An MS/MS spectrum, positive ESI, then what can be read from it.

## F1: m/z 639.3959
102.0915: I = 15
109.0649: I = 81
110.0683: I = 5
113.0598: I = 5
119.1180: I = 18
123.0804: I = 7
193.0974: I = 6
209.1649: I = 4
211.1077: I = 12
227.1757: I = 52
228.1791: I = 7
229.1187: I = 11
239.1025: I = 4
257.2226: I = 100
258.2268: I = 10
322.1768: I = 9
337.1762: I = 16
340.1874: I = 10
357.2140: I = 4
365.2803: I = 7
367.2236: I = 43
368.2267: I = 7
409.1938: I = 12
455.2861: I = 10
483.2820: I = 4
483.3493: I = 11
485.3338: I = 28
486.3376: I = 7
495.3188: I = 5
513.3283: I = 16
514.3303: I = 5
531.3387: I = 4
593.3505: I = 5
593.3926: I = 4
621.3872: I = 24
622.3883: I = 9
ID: Ion C32H55N4O9+, likely [M+H]+ of C32H54N4O9; structure open. It comes off at 6.2 min.
Peaks: 621.3872 C32H53N4O8+ (H2O lost); 593.3926 C31H53N4O7+ (CH2O2 lost); 531.3387 C25H47N4O8+; 513.3283 C25H45N4O7+; 495.3188 C25H43N4O6+; 485.3338 C24H45N4O6+; 483.2820 C23H39N4O7+; 455.2861 C22H39N4O6+; 409.1938 C15H29N4O9+; 367.2236 C19H31N2O5+; 365.2803 C21H37N2O3+; 340.1874 C16H26N3O5+; 337.1762 C17H25N2O5+; 322.1768 C16H24N3O4+; 257.2226 C14H29N2O2+; 229.1187 C10H17N2O4+; 227.1757 C12H23N2O2+; 211.1077 C10H15N2O3+; 193.0974 C10H13N2O2+; 123.0804 C8H11O+; 119.1180 C5H15N2O+; 113.0598 C6H9O2+; 109.0649 C7H9O+; 102.0915 C5H12NO+

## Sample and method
Sample origin: Bacillus sp. OV752
MS platform: Q Exactive
Extract: methanol-water (1:1)
Medium: R2A
Strain: Bacillus sp. OV752
Material: culture supernatant
Method: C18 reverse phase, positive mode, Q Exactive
Dataset: Populus trees 153 microbial isolates
Keywords: Populus tree, Plant-microbiome
